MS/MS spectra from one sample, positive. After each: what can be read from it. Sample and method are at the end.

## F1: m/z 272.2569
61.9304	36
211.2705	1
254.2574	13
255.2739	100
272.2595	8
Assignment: Ion formula C16H34NO2+; adduct and structure open. Much of the strong signal is not assigned to this ion. Eluted at 1084 s.

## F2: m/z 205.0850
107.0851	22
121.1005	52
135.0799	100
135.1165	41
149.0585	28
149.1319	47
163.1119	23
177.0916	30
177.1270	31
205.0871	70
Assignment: Ion formula C12H13O3+; adduct and structure open. Eluted at 1311 s.

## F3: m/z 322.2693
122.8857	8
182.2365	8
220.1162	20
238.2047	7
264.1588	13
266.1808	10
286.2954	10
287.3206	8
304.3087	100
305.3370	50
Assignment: Ion formula C18H37NNaO2+; adduct and structure open. This ion alone may not settle the call. Eluted at 1235 s.

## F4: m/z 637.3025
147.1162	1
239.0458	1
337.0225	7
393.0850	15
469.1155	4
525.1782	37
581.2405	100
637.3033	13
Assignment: Mass differences fit C4H8 to 581.2405. Ranked ion formulas (unconfirmed): C29H49O15+ 0.83; C27H50NaO15+ 0.12. If right, neutral C29H48O15, [M+H]+. Under C29H49O15+: fragments: 581.2405 C25H41O15+, 525.1782 C21H33O15+, 469.1155 C17H25O15+, 393.0850 C11H21O15+, 337.0225 C7H13O15+. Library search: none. Eluted at 1191 s.

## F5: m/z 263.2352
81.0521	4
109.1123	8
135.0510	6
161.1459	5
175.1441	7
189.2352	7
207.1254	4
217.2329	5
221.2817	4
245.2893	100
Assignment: Ion formula C18H31O+; adduct and structure open. A better scan would help confirm this. Much of the strong signal is not assigned to this ion. Eluted at 1348 s.

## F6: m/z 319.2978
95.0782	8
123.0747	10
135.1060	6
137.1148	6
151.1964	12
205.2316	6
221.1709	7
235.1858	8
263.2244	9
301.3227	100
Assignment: Ion formula C22H39O+; adduct and structure open. A better scan would help confirm this. Much of the strong signal is not assigned to this ion. Eluted at 1275 s.

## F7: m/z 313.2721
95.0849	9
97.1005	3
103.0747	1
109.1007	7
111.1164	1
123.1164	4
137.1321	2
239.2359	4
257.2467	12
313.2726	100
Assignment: Probably MG 16:0, C19H38O4, as [M+H-H2O]+. Confidence 0.74. Eluted at 1360 s.
Annotated peaks: m/z 95.0849 C7H11+; m/z 97.1005 C7H13+; m/z 103.0747 C5H11O2+; m/z 109.1007 C8H13+; m/z 111.1164 C8H15+; m/z 123.1164 C9H15+ loss of C10H22O3; m/z 137.1321 C10H17+ loss of C9H20O3; m/z 239.2359 C16H31O+ loss of C3H6O2; m/z 257.2467 C16H33O2+ loss of C3H4O; m/z 313.2726 precursor

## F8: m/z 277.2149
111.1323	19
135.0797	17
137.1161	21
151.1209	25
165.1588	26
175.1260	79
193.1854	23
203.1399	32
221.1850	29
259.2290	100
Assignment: Ion formula C18H29O2+; adduct and structure open. A better scan would help confirm this. Much of the strong signal is not assigned to this ion. Eluted at 1346 s.

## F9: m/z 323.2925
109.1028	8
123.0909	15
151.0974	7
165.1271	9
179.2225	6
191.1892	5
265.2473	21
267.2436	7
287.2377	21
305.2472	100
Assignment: Tentative composition C21H39O2+. A better scan would help confirm this. Much of the strong signal is not assigned to this ion. Eluted at 1210 s.

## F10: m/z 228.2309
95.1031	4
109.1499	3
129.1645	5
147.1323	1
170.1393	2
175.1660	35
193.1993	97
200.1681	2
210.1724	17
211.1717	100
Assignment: Tentative composition C14H30NO+. A better scan would help confirm this. Much of the strong signal is not assigned to this ion. Eluted at 1119 s.

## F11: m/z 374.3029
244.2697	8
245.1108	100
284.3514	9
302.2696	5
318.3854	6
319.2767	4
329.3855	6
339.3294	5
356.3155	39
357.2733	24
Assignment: Tentative composition C22H41NNaO2+. This ion alone may not settle the call. Eluted at 1302 s.

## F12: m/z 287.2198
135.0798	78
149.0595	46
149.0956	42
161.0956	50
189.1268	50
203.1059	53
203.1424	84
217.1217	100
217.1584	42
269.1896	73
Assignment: Tentative composition C16H31O4+. A better scan would help confirm this. Eluted at 1079 s.

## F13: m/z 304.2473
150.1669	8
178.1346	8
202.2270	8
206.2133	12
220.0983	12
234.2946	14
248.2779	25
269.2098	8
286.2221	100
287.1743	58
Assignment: Tentative composition C16H34NO4+. A better scan would help confirm this. Much of the strong signal is not assigned to this ion. Eluted at 1078 s.

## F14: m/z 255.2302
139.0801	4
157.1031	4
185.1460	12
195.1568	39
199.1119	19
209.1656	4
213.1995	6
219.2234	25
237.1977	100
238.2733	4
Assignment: Tentative composition C16H31O2+. A better scan would help confirm this. Much of the strong signal is not assigned to this ion. Eluted at 1079 s.

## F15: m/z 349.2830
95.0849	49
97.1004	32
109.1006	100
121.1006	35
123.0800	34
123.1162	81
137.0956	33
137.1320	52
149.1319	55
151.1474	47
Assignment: By mass alone: 151.1474 C11H19+, 149.1319 C11H17+, 137.1320 C10H17+, 137.0956 C9H13O+, 123.1162 C9H15+, 123.0800 C8H11O+, 121.1006 C9H13+, 109.1006 C8H13+, 97.1004 C7H13+, 95.0849 C7H11+. No formula scored well. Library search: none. Eluted at 1111 s.

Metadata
Source: Homo sapiens
Acquired on: LTQ Orbitrap Velos
Study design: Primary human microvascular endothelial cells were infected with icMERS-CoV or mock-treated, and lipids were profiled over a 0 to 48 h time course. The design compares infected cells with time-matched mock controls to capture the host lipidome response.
Extract: MPLEx chloroform phase (lipids)
Treatment: icMERS-CoV infection
Time: 36 h
Method: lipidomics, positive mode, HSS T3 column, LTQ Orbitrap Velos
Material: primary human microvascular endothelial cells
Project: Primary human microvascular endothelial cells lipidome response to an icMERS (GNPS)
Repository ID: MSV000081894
